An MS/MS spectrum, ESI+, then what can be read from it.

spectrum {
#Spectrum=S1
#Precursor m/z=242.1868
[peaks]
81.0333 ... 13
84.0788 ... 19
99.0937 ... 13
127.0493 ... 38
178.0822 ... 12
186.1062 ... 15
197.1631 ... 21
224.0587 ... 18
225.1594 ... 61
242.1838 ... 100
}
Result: Neutral losses: NH3 to 225.1594. Low-mass fragments fit 81.0333 C5H5O+. Retention time: 0.7 min.

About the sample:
Organism: Mus musculus
MS platform: maXis
Run details: treatment: saline control; material: cecum
Project: CalTech murine model autism study
Repository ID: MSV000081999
